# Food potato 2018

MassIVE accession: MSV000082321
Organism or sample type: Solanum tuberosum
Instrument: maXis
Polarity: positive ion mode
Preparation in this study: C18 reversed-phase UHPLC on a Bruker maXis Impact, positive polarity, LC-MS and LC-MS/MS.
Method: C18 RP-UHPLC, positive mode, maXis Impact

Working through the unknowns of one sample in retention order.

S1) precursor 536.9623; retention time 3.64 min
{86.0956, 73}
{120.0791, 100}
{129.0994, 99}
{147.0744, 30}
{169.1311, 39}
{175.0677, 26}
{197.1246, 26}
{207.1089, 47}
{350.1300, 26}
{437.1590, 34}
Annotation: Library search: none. No confident formula. Fragments with one fitting formula: 86.0956 C5H12N+. Commonly read as 86.0956 (leucine or isoleucine immonium), though other structures fit.

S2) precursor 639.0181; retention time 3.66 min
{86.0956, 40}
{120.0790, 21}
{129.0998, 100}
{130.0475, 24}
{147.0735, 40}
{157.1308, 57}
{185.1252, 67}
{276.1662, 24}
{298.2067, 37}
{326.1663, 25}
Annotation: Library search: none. No confident formula. Fragments with one fitting formula: 86.0956 C5H12N+. Commonly read as 86.0956 (leucine or isoleucine immonium), though other structures fit.

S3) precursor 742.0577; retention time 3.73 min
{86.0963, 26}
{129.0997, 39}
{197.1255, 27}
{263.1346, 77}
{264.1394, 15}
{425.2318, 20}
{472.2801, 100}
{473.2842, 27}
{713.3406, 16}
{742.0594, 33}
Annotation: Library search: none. No confident formula. Fragments with one fitting formula: 86.0963 C5H12N+. Commonly read as 86.0963 (leucine or isoleucine immonium), though other structures fit.

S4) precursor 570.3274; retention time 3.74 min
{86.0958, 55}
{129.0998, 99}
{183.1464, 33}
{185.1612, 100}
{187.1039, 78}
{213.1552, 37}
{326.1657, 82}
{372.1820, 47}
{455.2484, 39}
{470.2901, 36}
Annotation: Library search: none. No confident formula. Fragments with one fitting formula: 86.0958 C5H12N+. Commonly read as 86.0958 (leucine or isoleucine immonium), though other structures fit.

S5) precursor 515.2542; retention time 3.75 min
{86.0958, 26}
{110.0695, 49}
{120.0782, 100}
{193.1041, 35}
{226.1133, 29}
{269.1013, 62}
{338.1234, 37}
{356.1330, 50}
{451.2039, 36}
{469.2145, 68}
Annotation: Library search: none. No confident formula. Losses from the precursor: C2H6O to 469.2145. Fragments with one fitting formula: 86.0958 C5H12N+. Commonly read as 86.0958 (leucine or isoleucine immonium), though other structures fit.

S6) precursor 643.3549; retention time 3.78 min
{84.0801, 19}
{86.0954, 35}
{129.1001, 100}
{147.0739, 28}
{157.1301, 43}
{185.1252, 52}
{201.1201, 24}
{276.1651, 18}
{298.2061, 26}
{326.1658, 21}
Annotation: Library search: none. No confident formula. Fragments with one fitting formula: 86.0954 C5H12N+, 84.0801 C5H10N+. Commonly read as 86.0954 (leucine or isoleucine immonium), 84.0801 (lysine or pipecolate immonium), though other structures fit.

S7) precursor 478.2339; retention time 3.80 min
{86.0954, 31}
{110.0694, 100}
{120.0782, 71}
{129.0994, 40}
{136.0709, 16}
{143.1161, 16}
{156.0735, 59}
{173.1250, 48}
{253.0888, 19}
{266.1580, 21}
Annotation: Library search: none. No confident formula. Fragments with one fitting formula: 86.0954 C5H12N+. Commonly read as 86.0954 (leucine or isoleucine immonium), though other structures fit.

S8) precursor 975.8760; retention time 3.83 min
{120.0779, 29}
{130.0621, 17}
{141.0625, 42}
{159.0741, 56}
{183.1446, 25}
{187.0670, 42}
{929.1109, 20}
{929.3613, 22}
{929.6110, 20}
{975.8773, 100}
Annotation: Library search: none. No confident formula.

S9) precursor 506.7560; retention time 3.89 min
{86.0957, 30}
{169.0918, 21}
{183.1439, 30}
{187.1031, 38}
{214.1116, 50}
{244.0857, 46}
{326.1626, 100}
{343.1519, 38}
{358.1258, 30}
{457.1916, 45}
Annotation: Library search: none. No confident formula. Fragments with one fitting formula: 86.0957 C5H12N+. Commonly read as 86.0957 (leucine or isoleucine immonium), though other structures fit.

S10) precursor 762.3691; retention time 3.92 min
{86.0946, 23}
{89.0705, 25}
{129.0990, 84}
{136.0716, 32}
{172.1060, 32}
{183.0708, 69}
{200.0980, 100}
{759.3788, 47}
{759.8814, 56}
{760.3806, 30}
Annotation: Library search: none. No confident formula. Fragments with one fitting formula: 89.0705 C3H9N2O+.

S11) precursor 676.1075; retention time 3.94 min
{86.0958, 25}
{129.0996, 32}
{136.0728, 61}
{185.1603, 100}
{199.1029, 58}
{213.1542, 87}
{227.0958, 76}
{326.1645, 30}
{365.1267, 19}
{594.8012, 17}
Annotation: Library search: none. No confident formula. Fragments with one fitting formula: 86.0958 C5H12N+. Commonly read as 86.0958 (leucine or isoleucine immonium), though other structures fit.

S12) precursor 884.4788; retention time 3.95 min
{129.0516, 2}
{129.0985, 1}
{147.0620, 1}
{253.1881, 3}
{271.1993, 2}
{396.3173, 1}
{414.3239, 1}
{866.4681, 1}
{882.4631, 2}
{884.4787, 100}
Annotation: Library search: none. No confident formula. Losses from the precursor: H2O to 866.4681.

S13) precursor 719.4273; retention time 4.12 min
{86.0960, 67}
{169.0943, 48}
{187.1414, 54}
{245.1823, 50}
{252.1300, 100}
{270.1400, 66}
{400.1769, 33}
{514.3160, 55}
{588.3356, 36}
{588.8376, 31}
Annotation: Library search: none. No confident formula. Fragments with one fitting formula: 86.0960 C5H12N+. Commonly read as 86.0960 (leucine or isoleucine immonium), though other structures fit.

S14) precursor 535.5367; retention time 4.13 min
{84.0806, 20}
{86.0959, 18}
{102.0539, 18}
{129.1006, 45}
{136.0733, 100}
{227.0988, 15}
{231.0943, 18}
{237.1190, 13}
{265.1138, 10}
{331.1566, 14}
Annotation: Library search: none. No confident formula. Fragments with one fitting formula: 102.0539 C4H8NO2+, 86.0959 C5H12N+, 84.0806 C5H10N+. Commonly read as 86.0959 (leucine or isoleucine immonium), 84.0806 (lysine or pipecolate immonium), though other structures fit.

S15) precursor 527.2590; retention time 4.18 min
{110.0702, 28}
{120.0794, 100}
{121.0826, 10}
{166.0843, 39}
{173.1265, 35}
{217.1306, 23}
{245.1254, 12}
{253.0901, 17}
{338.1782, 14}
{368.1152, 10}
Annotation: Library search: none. No confident formula.

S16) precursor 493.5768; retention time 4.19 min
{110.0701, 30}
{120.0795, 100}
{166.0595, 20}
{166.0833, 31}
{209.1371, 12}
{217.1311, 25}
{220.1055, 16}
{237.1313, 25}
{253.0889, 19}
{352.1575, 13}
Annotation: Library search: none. No confident formula.

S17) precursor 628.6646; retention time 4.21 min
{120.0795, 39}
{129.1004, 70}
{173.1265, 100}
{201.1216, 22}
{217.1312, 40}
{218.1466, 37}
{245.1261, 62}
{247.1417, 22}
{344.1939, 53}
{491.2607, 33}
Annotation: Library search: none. No confident formula.

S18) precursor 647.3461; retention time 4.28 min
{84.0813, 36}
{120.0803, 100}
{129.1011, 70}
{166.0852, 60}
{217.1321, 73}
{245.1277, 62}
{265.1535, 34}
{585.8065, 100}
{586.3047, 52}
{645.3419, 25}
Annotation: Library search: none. No confident formula. Fragments with one fitting formula: 84.0813 C5H10N+. Commonly read as 84.0813 (lysine or pipecolate immonium), though other structures fit.

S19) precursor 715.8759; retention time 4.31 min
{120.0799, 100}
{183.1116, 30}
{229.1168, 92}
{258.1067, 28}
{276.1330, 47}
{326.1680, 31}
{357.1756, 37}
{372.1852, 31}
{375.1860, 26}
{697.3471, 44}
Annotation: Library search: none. No confident formula.

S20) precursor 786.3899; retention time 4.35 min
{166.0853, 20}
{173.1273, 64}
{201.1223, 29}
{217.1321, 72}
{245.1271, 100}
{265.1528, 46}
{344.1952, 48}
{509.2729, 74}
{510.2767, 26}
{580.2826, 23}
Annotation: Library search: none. No confident formula.

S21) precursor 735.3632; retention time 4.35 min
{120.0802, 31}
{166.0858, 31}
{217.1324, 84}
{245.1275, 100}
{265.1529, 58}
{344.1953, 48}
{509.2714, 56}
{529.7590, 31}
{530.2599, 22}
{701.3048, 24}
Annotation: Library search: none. No confident formula.

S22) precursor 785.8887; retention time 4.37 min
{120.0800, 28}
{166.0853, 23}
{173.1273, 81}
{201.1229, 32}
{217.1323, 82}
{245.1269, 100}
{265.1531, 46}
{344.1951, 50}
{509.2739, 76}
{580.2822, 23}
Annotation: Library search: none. No confident formula.

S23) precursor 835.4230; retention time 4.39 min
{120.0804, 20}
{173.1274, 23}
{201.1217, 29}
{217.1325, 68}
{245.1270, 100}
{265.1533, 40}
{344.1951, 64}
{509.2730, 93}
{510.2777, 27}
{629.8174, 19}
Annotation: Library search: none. No confident formula.

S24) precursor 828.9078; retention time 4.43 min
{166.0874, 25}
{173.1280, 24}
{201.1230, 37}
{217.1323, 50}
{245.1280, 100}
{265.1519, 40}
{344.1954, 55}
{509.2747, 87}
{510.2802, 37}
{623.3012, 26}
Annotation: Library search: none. No confident formula. Fragments with one fitting formula: 166.0874 C9H12NO2+.

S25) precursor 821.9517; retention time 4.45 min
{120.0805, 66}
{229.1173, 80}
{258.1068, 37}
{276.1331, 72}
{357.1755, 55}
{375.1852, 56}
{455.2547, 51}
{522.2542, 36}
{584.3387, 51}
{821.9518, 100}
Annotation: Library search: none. No confident formula.

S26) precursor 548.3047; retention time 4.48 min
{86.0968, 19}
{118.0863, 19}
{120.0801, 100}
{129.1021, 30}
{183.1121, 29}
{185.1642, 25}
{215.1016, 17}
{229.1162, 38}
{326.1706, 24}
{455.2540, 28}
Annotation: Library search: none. No confident formula. Fragments with one fitting formula: 118.0863 C5H12NO2+, 86.0968 C5H12N+. Commonly read as 86.0968 (leucine or isoleucine immonium), though other structures fit.

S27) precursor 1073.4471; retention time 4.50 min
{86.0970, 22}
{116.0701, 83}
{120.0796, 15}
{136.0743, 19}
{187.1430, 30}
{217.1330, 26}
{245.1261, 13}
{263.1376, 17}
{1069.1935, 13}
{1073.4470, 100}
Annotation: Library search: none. No confident formula. Fragments with one fitting formula: 116.0701 C5H10NO2+, 86.0970 C5H12N+. Commonly read as 86.0970 (leucine or isoleucine immonium), though other structures fit.

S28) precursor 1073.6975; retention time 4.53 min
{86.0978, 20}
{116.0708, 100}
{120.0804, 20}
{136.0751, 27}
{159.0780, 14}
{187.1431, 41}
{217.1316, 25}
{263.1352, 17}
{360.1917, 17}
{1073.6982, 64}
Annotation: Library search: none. No confident formula. Fragments with one fitting formula: 116.0708 C5H10NO2+.

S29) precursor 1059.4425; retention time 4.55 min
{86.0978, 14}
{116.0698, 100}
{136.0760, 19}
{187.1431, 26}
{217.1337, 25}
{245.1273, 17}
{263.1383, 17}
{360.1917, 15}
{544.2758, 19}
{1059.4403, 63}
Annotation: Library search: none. No confident formula. Fragments with one fitting formula: 116.0698 C5H10NO2+.

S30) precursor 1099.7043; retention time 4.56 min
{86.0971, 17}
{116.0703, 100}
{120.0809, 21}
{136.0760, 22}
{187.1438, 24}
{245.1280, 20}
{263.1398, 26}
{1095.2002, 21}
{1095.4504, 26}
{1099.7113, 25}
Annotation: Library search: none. No confident formula. Fragments with one fitting formula: 116.0703 C5H10NO2+, 86.0971 C5H12N+. Commonly read as 86.0971 (leucine or isoleucine immonium), though other structures fit.

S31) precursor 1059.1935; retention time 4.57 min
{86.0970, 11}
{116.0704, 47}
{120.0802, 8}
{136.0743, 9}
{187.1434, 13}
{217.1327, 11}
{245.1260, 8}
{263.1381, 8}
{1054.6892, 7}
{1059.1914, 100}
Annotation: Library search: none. No confident formula. Fragments with one fitting formula: 116.0704 C5H10NO2+, 86.0970 C5H12N+. Commonly read as 86.0970 (leucine or isoleucine immonium), though other structures fit.

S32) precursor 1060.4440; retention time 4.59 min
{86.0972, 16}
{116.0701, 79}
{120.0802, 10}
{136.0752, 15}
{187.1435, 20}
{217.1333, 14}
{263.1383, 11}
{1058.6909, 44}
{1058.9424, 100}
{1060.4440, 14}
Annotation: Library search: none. No confident formula. Fragments with one fitting formula: 116.0701 C5H10NO2+, 86.0972 C5H12N+. Commonly read as 86.0972 (leucine or isoleucine immonium), though other structures fit.

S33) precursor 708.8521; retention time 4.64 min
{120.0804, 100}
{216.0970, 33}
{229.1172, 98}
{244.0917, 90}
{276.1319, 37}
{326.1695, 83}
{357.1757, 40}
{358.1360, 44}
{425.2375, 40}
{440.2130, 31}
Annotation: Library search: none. No confident formula.

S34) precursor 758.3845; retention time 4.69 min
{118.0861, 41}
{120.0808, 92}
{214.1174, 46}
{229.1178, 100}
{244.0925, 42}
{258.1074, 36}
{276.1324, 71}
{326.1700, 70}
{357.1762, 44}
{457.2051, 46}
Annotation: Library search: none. No confident formula. Fragments with one fitting formula: 118.0861 C5H12NO2+.
